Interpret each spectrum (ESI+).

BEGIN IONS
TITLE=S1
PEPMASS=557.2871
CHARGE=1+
85.028 8 C4H5O2+
126.022 7 C2H8NO3S+
144.102 11 C7H14NO2+
148.004 100
288.193 14 C16H27NNaO2+
373.202 4
396.180 10 C18H31NNaO5S+
428.208 4
498.213 10 C22H37NNaO8S+ (C3H9N lost)
557.287 35 precursor
END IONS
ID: Ion C25H46N2NaO8S+, likely [M+Na]+ of C25H46N2O8S; structure open. Another ion of the same compound would help confirm this. Estimated probability 0.77. RT = 4.2 min

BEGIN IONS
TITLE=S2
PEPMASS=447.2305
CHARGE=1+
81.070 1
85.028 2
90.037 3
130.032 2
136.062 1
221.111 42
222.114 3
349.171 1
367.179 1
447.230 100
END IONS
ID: Tentative formulas, best first: C24H35N2O4S+ 0.83. If right, neutral C24H34N2O4S, [M+H]+. Under C24H35N2O4S+: fragment formulas: 221.111 C12H17N2S+, 130.032 C5H8NOS+, 90.037 C3H8NS+. RT = 4.2 min

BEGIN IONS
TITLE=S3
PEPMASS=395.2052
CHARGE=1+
67.055 28 C5H7+
81.070 23 C6H9+
97.101 27 C7H13+
105.070 22 C8H9+
107.086 31 C8H11+
125.096 30 C8H13O+
133.101 29 C10H13+
147.117 19 C11H15+
189.112 20 C9H17O4+
253.195 100 C19H25+
END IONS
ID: Best ion formula, uncertain: C21H31O7+. This scan alone may not settle the call. Estimated probability 0.70. RT = 4.1 min

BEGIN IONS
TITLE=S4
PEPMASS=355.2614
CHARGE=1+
109.102 34 C8H13+
121.101 43 C9H13+
139.112 39 C9H15O+
147.117 40 C11H15+
151.112 36 C10H15O+
157.102 35 C12H13+
253.195 65 C19H25+
271.205 94 C19H27O+ (C5H8O lost)
293.210 70
355.263 100 precursor
END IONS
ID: Best ion formula, uncertain: C24H35O2+. This scan alone may not settle the call. Estimated probability 0.75. RT = 4.1 min.
Possible structures for C24H38O4 [M+H-2H2O]+ (probability): Apocholic acid, CC(CCC(=O)O)C1CCC2=C3CCC4CC(O)CCC4(C)C3CC(O)C21C (24%); CC(CCC(=O)O)C1CCC2C3C(O)CC4CCC=CC4(C)C3CC(O)C12C (8%); none of these (68%)

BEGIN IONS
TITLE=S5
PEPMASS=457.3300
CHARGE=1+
95.085 100 C7H11+
107.085 65 C8H11+
109.101 57 C8H13+
121.101 67 C9H13+
135.117 62 C10H15+
144.102 78
149.133 60 C11H17+
187.148 73 C14H19+
189.164 89 C14H21+
203.179 84 C15H23+
END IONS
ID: Ion C29H45O4+, likely [M+H]+ of C29H44O4; structure open. Estimated probability 0.84. RT = 4.2 min

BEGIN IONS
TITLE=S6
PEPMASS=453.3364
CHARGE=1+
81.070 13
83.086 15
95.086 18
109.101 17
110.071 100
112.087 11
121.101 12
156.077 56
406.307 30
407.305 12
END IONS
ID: Best ion formula, uncertain: C30H45O3+. Another ion of the same compound would help confirm this. RT = 4.2 min

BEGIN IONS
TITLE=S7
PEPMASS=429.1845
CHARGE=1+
60.081 7 C3H10N+
67.054 4 C5H7+
81.070 6 C6H9+
85.028 16 C4H5O2+
95.085 5 C7H11+
121.101 5 C9H13+
193.122 4 C12H17O2+
341.169 30 C15H30N2NaOS2+ (C3H4O3 lost)
342.148 6
429.185 100 precursor
END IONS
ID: Ion C18H34N2NaO4S2+, likely [M+Na]+ of C18H34N2O4S2; structure open. Class: Carboxylic acids and derivatives. Another ion of the same compound would help confirm this. Estimated probability 0.81. RT = 4.2 min

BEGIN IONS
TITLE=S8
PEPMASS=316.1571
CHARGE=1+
69.070 10 C5H9+
100.021 7 C4H6NS+
145.019 8
146.027 8 C5H8NO2S+
158.027 26 C6H8NO2S+
210.131 17 C12H20NS+
256.136 100 C13H22NO2S+ (C2H4O2 lost)
257.138 8
270.152 26 C14H24NO2S+ (CH2O2 lost)
316.157 34 precursor
END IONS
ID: Best ion formula, uncertain: C15H26NO4S+. This scan alone may not settle the call. Estimated probability 0.75. RT = 4.2 min

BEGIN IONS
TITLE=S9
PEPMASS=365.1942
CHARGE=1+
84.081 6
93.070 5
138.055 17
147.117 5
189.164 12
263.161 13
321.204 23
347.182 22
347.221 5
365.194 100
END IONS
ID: Losses from the precursor: CO2 to 321.204. By mass alone: 147.117 C11H15+, 138.055 C7H8NO2+, 93.070 C7H9+, 84.081 C5H10N+. RT = 4.0 min

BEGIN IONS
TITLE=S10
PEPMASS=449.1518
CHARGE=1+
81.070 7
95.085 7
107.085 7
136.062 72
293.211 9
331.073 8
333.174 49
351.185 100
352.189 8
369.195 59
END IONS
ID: Losses from the precursor: SO3 to 369.195. By mass alone: 136.062 C5H6N5+, 107.085 C8H11+, 95.085 C7H11+, 81.070 C6H9+. RT = 4.1 min

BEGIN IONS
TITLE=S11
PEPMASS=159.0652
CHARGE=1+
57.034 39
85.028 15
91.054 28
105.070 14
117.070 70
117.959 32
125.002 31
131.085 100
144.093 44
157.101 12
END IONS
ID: Best ion formula, uncertain: C7H11O4+. This scan alone may not settle the call. RT = 4.2 min

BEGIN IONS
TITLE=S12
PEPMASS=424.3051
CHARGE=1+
81.070 21 C6H9+
95.085 37 C7H11+
107.086 17 C8H11+
109.101 19 C8H13+
119.086 16 C9H11+
121.101 16 C9H13+
133.101 17 C10H13+
147.117 17 C11H15+
353.248 35 C24H33O2+ (H9NO3 lost)
371.258 100 C24H35O3+ (2 H2O + NH3 lost)
END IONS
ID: Ion formula C24H42NO5+; adduct and structure open. Class: Steroids and steroid derivatives. This scan alone may not settle the call. Estimated probability 0.98. RT = 4.2 min

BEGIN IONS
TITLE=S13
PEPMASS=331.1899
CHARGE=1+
81.070 8 C6H9+
85.028 17 C4H5O2+
161.132 8 C12H17+
209.132 14 C16H17+
211.112 44 C15H15O+
211.147 8 C16H19+
249.165 12 C19H21+ (CH6O4 lost)
267.174 100 C19H23O+ (CH2O2 + H2O lost)
285.184 39 C19H25O2+ (CH2O2 lost)
331.191 14 precursor
END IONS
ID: Tentatively 15-Hydroxy-7-oxodehydroabietic acid, CC(C)(O)c1ccc2c(c1)C(=O)CC1C(C)(C(=O)O)CCCC21C or a related isomer (C20H26O4, [M+H]+). Class: Prenol lipids. Estimated probability 0.66. RT = 4.0 min.
Possible structures for C20H26O4 [M+H]+ (probability): 15-Hydroxy-7-oxodehydroabietic acid, CC(C)(O)c1ccc2c(c1)C(=O)CC1C(C)(C(=O)O)CCCC21C (24%); C=C(CO)c1ccc2c(c1)C(O)CC1C(C)(C(=O)O)CCCC21C (12%); none of these (64%)

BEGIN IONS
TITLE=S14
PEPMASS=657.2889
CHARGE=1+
163.061 30
205.071 11
313.152 24 C16H22N2NaO3+
319.105 10 C17H16N2NaO3+
329.148 24
361.116 100 C19H18N2NaO4+
393.141 11
501.190 10
625.264 35 C33H38N4NaO7+ (CH4O lost)
657.287 25 precursor
END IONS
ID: Ion C34H42N4NaO8+, likely [M+Na]+ of C34H42N4O8; structure open. Class: Tetrapyrroles and derivatives. Estimated probability 0.85. RT = 4.0 min

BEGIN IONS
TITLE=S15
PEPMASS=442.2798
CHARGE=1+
84.044 53 C4H6NO+
95.085 9 C7H11+
130.050 100 C5H8NO3+
148.060 9 C5H10NO4+
165.128 7 C11H17O+
177.054 21 C10H9O3+
178.058 7
277.216 22 C18H29O2+
295.227 11 C18H31O3+
442.282 14 precursor
END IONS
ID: Best ion formula, uncertain: C23H40NO7+. Estimated probability 0.56. RT = 4.0 min

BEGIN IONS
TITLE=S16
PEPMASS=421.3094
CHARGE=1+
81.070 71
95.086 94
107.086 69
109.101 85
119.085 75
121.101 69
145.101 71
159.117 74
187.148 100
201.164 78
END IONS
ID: By mass alone: 159.117 C12H15+, 145.101 C11H13+, 121.101 C9H13+, 119.085 C9H11+, 109.101 C8H13+, 107.086 C8H11+, 95.086 C7H11+, 81.070 C6H9+. RT = 4.3 min

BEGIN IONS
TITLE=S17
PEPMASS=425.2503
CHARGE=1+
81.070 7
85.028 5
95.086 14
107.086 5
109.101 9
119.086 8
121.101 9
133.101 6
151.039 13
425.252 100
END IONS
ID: Tentative formulas, best first: C21H38NaO7+ 0.16. By mass alone: 133.101 C10H13+, 121.101 C9H13+, 119.086 C9H11+, 109.101 C8H13+, 107.086 C8H11+, 95.086 C7H11+, 85.028 C4H5O2+, 81.070 C6H9+. RT = 4.1 min

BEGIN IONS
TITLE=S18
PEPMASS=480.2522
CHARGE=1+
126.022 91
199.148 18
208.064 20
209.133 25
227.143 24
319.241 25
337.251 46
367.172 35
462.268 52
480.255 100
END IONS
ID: Unknown. RT = 4.2 min

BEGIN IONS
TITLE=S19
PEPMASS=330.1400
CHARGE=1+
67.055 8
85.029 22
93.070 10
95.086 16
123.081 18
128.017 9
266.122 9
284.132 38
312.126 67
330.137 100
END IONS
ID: By mass alone: 123.081 C8H11O+, 95.086 C7H11+, 93.070 C7H9+, 85.029 C4H5O2+, 67.055 C5H7+. RT = 4.1 min

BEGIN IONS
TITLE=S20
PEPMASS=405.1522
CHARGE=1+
81.070 5 C6H9+
85.029 17 C4H5O2+
95.085 16 C7H11+
107.086 5 C8H11+
109.101 13 C8H13+
130.050 48
133.101 7 C10H13+
135.117 5 C10H15+
147.117 5 C11H15+
405.150 100 precursor
END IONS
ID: Best ion formula, uncertain: C19H26NaO8+. This scan alone may not settle the call. Estimated probability 0.69. RT = 4.1 min

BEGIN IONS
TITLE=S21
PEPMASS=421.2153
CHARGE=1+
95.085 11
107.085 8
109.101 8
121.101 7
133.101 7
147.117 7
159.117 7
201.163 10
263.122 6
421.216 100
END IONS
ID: Tentative formulas, best first: C30H29O2+ 0.56; C22H33N2O4S+ 0.35. Under C30H29O2+: main product ions: 201.163 C15H21+, 159.117 C12H15+, 147.117 C11H15+, 133.101 C10H13+, 121.101 C9H13+, 109.101 C8H13+, 107.085 C8H11+, 95.085 C7H11+. RT = 3.9 min

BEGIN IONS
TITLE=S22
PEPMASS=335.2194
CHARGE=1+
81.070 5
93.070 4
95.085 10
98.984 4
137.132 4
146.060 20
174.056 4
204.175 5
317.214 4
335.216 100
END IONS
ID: By mass alone: 137.132 C10H17+, 95.085 C7H11+, 93.070 C7H9+, 81.070 C6H9+. RT = 4.1 min

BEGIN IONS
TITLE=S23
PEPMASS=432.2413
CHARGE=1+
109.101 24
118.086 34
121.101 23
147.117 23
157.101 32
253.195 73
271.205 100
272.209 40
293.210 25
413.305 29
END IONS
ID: By mass alone: 157.101 C12H13+, 147.117 C11H15+, 121.101 C9H13+, 118.086 C5H12NO2+, 109.101 C8H13+. RT = 4.0 min

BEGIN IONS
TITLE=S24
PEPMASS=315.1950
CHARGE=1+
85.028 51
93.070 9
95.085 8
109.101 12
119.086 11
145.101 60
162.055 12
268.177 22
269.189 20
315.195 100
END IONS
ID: Losses from the precursor: CH2O2 to 269.189. By mass alone: 145.101 C11H13+, 119.086 C9H11+, 109.101 C8H13+, 95.085 C7H11+, 93.070 C7H9+, 85.028 C4H5O2+. RT = 4.0 min

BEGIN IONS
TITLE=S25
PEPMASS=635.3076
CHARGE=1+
140.070 25 C7H10NO2+
166.086 30 C9H12NO2+
279.113 24 C17H15N2O2+
297.122 67 C17H17N2O3+
337.118 89 C19H17N2O4+
338.125 34 C19H18N2O4+•
339.134 100 C19H19N2O4+
371.160 49 C20H23N2O5+
462.203 69 C26H28N3O5+
603.283 23 C33H39N4O7+ (CH4O lost)
END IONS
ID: Ion C34H43N4O8+, likely [M+H]+ of C34H42N4O8; structure open. Class: Tetrapyrroles and derivatives. Estimated probability 0.88. RT = 4.0 min.
Possible structures for C34H42N4O8 [M+H]+ (probability): CCC1=C(C)C(Cc2[nH]c(C3c4[nH]c(CC5NC(=O)C(C)=C5CCO)c(C)c4C(=O)C3C(=O)OC)c(CCC(=O)O)c2C)NC1=O (in silico) (12%); none of these (88%)

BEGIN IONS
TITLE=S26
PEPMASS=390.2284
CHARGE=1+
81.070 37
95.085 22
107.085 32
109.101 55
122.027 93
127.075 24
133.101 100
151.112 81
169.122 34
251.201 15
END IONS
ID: By mass alone: 151.112 C10H15O+, 133.101 C10H13+, 127.075 C7H11O2+, 109.101 C8H13+, 107.085 C8H11+, 95.085 C7H11+, 81.070 C6H9+. RT = 4.2 min

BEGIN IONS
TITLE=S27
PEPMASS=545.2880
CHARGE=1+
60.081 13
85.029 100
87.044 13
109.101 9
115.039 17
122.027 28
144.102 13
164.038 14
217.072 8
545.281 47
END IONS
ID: By mass alone: 144.102 C7H14NO2+, 115.039 C5H7O3+, 109.101 C8H13+, 87.044 C4H7O2+, 85.029 C4H5O2+, 60.081 C3H10N+. RT = 4.1 min

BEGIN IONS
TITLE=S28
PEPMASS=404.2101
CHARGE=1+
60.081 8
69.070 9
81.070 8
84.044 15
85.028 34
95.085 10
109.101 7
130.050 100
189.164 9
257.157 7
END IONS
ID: Tentative formulas, best first: C19H34NO6S+ 0.69. Under C19H34NO6S+: peaks explained: 257.157 C14H25O2S+, 189.164 C14H21+, 130.050 C5H8NO3+, 109.101 C8H13+, 95.085 C7H11+, 85.028 C4H5O2+, 84.044 C4H6NO+, 81.070 C6H9+, 69.070 C5H9+, 60.081 C3H10N+. RT = 4.1 min

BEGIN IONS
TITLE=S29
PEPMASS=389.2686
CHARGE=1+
81.070 41 C6H9+
85.028 14 C4H5O2+
95.086 38 C7H11+
121.101 14 C9H13+
157.101 27 C12H13+
185.133 14 C14H17+
335.237 28 C24H31O+ (3 H2O lost)
353.248 100 C24H33O2+ (2 H2O lost)
371.258 90 C24H35O3+ (H2O lost)
389.271 27 precursor
END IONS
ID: [M+H-2H2O]+ of C24H40O6; probably CC(CCC(=O)O)C1CCC2C3C(O)C(O)C4CC(O)CCC4(C)C3CC(O)C12C or a near isomer. Class: Steroids and steroid derivatives. Estimated probability 0.80. RT = 4.0 min.
Possible structures (probability): 3beta,7alpha,12alpha-Trihydroxychol-5-en-24-oic Acid, CC(CCC(=O)O)C1CCC2C3C(O)C=C4CC(O)CCC4(C)C3CC(O)C12C as [M+H-H2O]+ (11%); CC(CCC(=O)O)C1CCC2C3C(O)C(O)C4CC(O)CCC4(C)C3CC(O)C12C as [M+H-2H2O]+ (5%); CC(CCC(=O)O)C1CCC2C3C(=O)C(O)C4CC(O)CCC4(C)C3CCC12C as [M+H-H2O]+ (4%); none of these (80%)

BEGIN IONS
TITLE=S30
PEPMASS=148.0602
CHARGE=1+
84.044 100 C4H6NO+ (CH2O2 + H2O lost)
91.054 12
93.070 8
102.055 29 C4H8NO2+ (CH2O2 lost)
105.070 13
107.086 5
119.049 10
119.086 13
130.050 21 C5H8NO3+ (H2O lost)
148.059 5 precursor
END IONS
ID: Likely glutamic acid, NC(CCC(=O)O)C(=O)O (C5H9NO4, [M+H]+). Class: Carboxylic acids and derivatives. This scan alone may not settle the call. Estimated probability 0.90. RT = 4.0 min.
Possible structures for C5H9NO4 [M+H]+ (probability): glutamic acid, NC(CCC(=O)O)C(=O)O (90%); none of these (10%)

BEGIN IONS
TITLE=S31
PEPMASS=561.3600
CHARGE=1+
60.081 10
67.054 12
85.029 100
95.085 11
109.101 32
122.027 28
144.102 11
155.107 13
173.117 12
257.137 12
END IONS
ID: By mass alone: 173.117 C9H17O3+, 155.107 C9H15O2+, 144.102 C7H14NO2+, 109.101 C8H13+, 95.085 C7H11+, 85.029 C4H5O2+, 67.054 C5H7+, 60.081 C3H10N+. RT = 4.0 min

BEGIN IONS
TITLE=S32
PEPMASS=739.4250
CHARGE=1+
71.049 41 C4H7O+
83.049 9 C5H7O+
85.028 100 C4H5O2+
85.065 9 C5H9O+
129.055 40 C6H9O3+
147.065 11 C6H11O4+
147.117 11 C11H15+
157.101 20 C12H13+
253.194 49 C19H25+
271.205 10 C19H27O+
END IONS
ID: Tentatively CC1OC(OC2C(OC3CCC4(C)C(=CCC5C4CCC4(C)C5CC5OC6(CCC(CO)CO6)C(C)C54)C3)OC(CO)C(O)C2O)C(O)C(O)C1O or a related isomer (C39H62O13, [M+H]+). Class: Steroids and steroid derivatives. Estimated probability 0.52. RT = 4.2 min

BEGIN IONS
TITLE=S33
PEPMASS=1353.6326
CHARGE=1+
81.034 19 C5H5O+
85.029 21 C4H5O2+
97.028 35 C5H5O2+
109.028 85 C6H5O2+
127.039 100 C6H7O3+
141.018 24 C6H5O4+
169.050 17 C8H9O4+
187.060 66 C8H11O5+
229.071 13 C10H13O6+
247.081 32 C10H15O7+
END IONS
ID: Best ion formula, uncertain: C63H101O31+. Estimated probability 0.78. RT = 4.0 min

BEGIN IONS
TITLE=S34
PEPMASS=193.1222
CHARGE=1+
58.066 17
81.034 10 C5H5O+
105.070 18 C8H9+ (C4H8O2 lost)
123.044 9 C7H7O2+ (C5H10 lost)
133.065 11 C9H9O+ (C3H8O lost)
133.101 16 C10H13+ (C2H4O2 lost)
135.044 70 C8H7O2+ (C4H10 lost)
147.116 11 C11H15+ (CH2O2 lost)
161.059 12
193.122 100 precursor
END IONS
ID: Ion C12H17O2+, likely [M+H]+ of C12H16O2; structure open. Estimated probability 0.90. RT = 4.3 min

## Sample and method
Source: Mus musculus
Acquired on: Q Exactive
Study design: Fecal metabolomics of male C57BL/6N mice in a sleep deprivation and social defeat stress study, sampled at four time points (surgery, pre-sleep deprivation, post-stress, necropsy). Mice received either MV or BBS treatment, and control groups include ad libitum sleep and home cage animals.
Material: stool
Latitude and longitude as deposited: 42.06 N, 87.67 W
Strain: C57BL/6N
Extract: methanol-water (1:1)
Sleep: ad libitum
Time: surgery
Treatment: MV
Method: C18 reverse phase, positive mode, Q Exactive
Study: ONR Primary - Stool
Accession: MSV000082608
